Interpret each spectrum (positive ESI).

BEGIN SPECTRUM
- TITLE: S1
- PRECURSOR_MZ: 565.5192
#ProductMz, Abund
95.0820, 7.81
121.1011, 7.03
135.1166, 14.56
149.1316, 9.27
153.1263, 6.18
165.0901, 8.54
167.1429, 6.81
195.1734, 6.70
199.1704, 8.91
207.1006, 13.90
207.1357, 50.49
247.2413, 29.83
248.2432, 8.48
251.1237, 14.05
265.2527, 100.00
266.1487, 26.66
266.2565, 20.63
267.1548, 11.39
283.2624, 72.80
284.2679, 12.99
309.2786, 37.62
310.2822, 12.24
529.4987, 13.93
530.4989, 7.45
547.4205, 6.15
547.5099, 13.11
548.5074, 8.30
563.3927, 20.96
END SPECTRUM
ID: Composition C36H69O4+; not identified further. RT = 458 s

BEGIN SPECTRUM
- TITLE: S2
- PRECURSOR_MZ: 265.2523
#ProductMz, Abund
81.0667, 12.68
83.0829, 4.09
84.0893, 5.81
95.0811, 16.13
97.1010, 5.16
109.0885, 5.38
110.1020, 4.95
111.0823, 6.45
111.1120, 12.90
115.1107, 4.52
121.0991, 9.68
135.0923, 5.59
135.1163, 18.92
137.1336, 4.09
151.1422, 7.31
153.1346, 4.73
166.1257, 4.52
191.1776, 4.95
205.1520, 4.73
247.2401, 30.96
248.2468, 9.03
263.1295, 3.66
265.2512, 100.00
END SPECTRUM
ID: Composition C18H33O+; not identified further. RT = 459 s

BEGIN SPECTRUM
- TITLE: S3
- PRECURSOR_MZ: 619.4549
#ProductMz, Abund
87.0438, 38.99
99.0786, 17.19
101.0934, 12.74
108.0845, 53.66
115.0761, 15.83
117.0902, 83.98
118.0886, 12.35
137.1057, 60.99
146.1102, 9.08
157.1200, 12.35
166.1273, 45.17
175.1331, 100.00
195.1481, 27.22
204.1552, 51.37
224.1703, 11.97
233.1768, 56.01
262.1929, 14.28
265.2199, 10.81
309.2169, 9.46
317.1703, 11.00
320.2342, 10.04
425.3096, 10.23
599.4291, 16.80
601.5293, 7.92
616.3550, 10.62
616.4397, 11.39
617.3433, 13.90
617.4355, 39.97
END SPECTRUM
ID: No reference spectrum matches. No formula scored well. By mass alone: 117.0902 C6H13O2+, 87.0438 C4H7O2+. RT = 460 s

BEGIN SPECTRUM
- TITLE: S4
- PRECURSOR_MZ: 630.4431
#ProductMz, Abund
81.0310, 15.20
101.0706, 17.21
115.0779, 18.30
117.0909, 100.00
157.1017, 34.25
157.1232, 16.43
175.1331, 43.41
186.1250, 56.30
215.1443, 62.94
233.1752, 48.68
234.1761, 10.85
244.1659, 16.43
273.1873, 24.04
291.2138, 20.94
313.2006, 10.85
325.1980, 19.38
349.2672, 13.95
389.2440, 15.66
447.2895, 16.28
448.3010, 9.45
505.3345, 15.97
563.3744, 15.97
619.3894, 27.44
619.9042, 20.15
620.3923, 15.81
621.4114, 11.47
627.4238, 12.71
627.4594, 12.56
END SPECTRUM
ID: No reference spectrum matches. No formula scored well. By mass alone: 117.0909 C6H13O2+, 101.0706 C4H9N2O+. RT = 461 s

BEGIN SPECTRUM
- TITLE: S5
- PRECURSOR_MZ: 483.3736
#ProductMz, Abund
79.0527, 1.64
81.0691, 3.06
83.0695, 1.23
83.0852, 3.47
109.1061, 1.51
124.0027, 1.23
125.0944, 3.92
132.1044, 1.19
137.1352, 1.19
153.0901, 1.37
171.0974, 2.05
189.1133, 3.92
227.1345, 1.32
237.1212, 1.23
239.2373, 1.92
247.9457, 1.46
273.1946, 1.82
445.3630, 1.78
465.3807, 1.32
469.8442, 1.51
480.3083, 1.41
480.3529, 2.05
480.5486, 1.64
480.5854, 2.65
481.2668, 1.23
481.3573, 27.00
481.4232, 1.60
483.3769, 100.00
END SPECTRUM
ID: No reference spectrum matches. No formula scored well. By mass alone: 83.0852 C6H11+, 81.0691 C6H9+. RT = 462 s

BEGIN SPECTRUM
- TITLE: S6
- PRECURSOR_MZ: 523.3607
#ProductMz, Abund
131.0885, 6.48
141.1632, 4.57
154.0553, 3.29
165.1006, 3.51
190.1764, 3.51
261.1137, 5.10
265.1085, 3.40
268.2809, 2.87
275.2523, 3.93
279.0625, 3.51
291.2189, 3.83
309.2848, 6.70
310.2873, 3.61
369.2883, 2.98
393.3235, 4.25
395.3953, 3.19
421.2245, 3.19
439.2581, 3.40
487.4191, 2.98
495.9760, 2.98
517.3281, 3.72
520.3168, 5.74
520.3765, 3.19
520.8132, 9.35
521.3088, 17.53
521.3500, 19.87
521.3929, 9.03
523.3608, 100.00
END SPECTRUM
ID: Tentative composition C30H51O7+. This scan alone may not settle the call. RT = 462 s

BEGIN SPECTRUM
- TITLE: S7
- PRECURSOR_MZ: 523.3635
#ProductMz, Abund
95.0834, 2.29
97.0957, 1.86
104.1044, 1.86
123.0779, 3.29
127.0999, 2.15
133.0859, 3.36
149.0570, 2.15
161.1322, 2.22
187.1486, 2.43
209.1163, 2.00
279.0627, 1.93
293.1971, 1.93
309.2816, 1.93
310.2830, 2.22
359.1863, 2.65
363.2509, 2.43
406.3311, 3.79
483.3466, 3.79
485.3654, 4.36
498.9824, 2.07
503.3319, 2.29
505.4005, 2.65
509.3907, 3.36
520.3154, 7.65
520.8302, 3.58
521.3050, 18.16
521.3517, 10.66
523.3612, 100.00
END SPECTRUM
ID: Tentative composition C30H51O7+. This scan alone may not settle the call. RT = 463 s

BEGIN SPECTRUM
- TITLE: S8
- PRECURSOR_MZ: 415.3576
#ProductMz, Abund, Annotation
97.0617, 3.41, 
97.1021, 2.29, 
111.1165, 5.25, C8H15+
123.0841, 2.43, 
125.1318, 4.92, C9H17+
135.1158, 3.74, 
146.1184, 3.28, 
151.0749, 100.00, C9H11O2+
151.1454, 2.36, 
152.0772, 9.84, 
159.1173, 3.08, 
163.0763, 3.28, 
165.0844, 2.82, 
173.1307, 2.89, 
177.0896, 5.70, C11H13O2+
191.1073, 24.46, 
192.1110, 5.70, 
205.1178, 5.77, 
221.1589, 2.89, 
253.1986, 3.02, 
255.2113, 3.74, 
273.2252, 5.90, 
305.2636, 2.23, 
317.1359, 2.16, 
343.2819, 3.15, 
395.3572, 3.15, 
413.3084, 5.11, 
413.3403, 3.93, 
END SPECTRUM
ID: Tentative composition C28H47O2+. This scan alone may not settle the call. Estimated probability 0.78. RT = 465 s.
Structure candidates for C28H46O2 [M+H]+, most likely first: dehydro-gamma-tocopherol, Cc1c(O)cc2c(c1C)OC(C)(CCCC(C)CCCC(C)CCCC(C)C)C=C2, p=14%; CC(=CCC1=C(C)C(=O)C(C)=CC1=O)CCCC(C)CCCC(C)CCCC(C)C, p=6%; CC(C)=CCCC(C)CCCC(C)CCCC1(C)CCc2cc(O)c(C)c(C)c2O1, p=5%; CC(C)=CCCC(C)CCCC(C)CCCC1(C)CCc2c(C)c(O)cc(C)c2O1, p=4%; CC(=CCCC(C)CCCC1(C)CCc2cc(O)c(C)c(C)c2O1)CCCC(C)C, p=3%; none of these, p=68%

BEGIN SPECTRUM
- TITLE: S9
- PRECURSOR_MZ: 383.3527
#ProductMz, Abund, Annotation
81.0695, 6.43, C6H9+
83.0839, 6.15, 
87.0427, 9.78, C4H7O2+
91.0611, 5.87, 
107.0858, 12.85, C8H11+
109.1010, 100.00, C8H13+
111.1195, 10.33, 
123.1163, 9.50, C9H15+
127.1097, 34.35, 
130.1305, 7.54, 
139.1135, 7.82, 
140.1413, 5.87, 
149.1336, 12.85, 
153.0497, 6.43, 
167.0670, 6.98, 
186.1869, 8.38, 
186.2193, 6.43, 
226.2165, 5.87, 
251.1398, 9.50, 
253.1903, 6.15, 
271.1514, 6.15, 
283.0746, 8.66, 
305.2782, 6.43, 
338.3464, 15.37, 
347.0372, 7.54, 
363.1575, 5.87, 
381.2653, 12.01, 
381.3331, 8.10, 
END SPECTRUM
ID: Tentative composition C24H47O3+. Estimated probability 0.87. RT = 466 s

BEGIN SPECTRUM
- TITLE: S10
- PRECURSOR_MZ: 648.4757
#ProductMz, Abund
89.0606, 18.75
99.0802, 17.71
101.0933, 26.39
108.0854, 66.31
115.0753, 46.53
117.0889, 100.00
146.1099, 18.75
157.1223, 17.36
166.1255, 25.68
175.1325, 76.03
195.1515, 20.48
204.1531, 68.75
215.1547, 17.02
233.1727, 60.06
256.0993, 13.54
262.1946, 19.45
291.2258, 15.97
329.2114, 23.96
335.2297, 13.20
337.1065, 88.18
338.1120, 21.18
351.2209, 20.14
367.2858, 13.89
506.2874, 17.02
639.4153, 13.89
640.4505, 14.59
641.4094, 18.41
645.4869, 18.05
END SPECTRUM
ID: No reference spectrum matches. No formula scored well. By mass alone: 115.0753 C6H11O2+, 99.0802 C6H11O+. RT = 468 s

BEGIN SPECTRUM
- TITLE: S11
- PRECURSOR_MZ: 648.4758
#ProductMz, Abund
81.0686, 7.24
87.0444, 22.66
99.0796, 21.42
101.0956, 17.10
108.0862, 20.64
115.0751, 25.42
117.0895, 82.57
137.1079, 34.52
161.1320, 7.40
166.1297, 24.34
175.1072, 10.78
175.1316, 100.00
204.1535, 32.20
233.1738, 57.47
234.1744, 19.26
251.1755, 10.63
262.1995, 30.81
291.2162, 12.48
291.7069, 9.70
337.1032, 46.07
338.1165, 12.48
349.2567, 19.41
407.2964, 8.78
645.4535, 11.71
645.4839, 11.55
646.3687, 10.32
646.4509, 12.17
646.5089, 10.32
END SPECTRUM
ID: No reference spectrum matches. No formula scored well. By mass alone: 161.1320 C12H17+, 115.0751 C6H11O2+, 101.0956 C6H13O+, 99.0796 C6H11O+. RT = 470 s

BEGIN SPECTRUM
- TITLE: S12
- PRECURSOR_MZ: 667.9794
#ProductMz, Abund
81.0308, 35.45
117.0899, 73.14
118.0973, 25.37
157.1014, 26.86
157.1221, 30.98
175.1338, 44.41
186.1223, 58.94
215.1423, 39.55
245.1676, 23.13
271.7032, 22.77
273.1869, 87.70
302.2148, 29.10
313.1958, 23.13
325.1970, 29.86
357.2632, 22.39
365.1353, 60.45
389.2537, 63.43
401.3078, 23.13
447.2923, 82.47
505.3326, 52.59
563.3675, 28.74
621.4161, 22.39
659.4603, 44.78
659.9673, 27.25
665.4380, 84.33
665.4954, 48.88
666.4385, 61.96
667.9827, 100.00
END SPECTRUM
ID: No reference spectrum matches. No formula scored well. By mass alone: 118.0973 C4H12N3O+, 117.0899 C6H13O2+. RT = 471 s

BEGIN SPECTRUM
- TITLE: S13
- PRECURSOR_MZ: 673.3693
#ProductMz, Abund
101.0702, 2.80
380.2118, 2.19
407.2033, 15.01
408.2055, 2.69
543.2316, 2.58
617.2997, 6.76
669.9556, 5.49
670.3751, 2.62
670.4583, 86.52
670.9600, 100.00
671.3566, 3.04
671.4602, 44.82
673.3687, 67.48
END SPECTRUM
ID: Tentative composition C39H54NaO8+. Another ion of the same compound would help confirm this. Much of the strong signal is not assigned to this ion. RT = 473 s

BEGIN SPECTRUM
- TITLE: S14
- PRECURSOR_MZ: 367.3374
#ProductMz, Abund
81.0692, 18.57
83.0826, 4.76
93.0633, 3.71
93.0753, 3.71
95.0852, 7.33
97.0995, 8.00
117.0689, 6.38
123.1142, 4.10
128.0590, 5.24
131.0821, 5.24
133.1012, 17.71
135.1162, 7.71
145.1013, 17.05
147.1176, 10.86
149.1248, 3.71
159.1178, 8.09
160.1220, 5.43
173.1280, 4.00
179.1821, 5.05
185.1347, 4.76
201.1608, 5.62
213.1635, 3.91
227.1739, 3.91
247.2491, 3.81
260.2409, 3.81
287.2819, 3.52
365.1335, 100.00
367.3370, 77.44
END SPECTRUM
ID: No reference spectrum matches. No formula scored well. By mass alone: 135.1162 C10H15+, 117.0689 C9H9+, 95.0852 C7H11+, 81.0692 C6H9+. RT = 473 s

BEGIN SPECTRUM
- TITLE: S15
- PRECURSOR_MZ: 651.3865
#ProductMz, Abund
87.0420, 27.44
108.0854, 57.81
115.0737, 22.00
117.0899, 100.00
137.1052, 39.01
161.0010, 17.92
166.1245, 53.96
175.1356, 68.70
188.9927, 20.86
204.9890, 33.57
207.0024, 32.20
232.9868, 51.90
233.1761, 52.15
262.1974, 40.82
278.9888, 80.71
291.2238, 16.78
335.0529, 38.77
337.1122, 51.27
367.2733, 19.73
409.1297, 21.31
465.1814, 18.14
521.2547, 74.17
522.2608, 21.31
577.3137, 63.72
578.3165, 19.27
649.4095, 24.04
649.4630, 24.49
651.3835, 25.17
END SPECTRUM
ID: Tentative composition C39H55O8+. This scan alone may not settle the call. Much of the strong signal is not assigned to this ion. RT = 473 s

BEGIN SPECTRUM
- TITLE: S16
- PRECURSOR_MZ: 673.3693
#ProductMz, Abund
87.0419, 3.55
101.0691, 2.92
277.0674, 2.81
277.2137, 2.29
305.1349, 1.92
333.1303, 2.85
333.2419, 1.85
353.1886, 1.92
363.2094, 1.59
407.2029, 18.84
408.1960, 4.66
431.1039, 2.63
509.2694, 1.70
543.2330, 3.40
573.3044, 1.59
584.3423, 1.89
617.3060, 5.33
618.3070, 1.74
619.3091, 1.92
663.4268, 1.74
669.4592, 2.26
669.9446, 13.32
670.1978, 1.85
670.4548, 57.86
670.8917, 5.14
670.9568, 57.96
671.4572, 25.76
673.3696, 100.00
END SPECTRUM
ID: Tentative composition C39H54NaO8+. Another ion of the same compound would help confirm this. Much of the strong signal is not assigned to this ion. RT = 474 s

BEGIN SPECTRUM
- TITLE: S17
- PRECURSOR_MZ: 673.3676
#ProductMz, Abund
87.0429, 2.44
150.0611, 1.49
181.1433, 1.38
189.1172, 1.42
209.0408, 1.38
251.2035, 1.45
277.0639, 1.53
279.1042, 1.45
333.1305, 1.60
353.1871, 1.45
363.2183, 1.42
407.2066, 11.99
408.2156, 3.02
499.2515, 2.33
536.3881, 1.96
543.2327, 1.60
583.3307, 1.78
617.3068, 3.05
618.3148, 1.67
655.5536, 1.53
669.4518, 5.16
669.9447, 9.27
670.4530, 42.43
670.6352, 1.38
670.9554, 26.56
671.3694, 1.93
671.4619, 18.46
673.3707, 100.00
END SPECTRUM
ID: Tentative composition C39H54NaO8+. Another ion of the same compound would help confirm this. RT = 475 s

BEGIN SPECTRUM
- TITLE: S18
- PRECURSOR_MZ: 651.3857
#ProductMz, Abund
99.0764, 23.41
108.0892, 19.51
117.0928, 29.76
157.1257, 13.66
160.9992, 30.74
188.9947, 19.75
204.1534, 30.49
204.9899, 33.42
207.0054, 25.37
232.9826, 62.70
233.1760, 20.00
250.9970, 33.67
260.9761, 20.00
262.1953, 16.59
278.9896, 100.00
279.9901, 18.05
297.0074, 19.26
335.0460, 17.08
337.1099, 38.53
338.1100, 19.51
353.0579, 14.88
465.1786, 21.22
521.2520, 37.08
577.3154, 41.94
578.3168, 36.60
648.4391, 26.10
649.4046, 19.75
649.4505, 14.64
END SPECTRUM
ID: Tentative composition C39H55O8+. This scan alone may not settle the call. Much of the strong signal is not assigned to this ion. RT = 475 s

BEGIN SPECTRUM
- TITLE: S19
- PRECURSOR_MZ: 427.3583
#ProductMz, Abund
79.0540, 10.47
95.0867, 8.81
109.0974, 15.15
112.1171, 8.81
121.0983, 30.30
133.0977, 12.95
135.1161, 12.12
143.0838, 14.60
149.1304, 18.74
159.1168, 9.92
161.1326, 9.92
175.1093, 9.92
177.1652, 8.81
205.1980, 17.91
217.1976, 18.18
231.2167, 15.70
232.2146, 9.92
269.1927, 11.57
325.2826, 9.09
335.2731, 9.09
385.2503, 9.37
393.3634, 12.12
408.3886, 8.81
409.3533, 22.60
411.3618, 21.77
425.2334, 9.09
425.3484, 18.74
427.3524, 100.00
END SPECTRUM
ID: Tentative composition C29H47O2+. This scan alone may not settle the call. RT = 475 s

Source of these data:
Species: Homo sapiens
Acquired on: maXis
Sample metadata: material: feces
Data set: Danone fermentation study
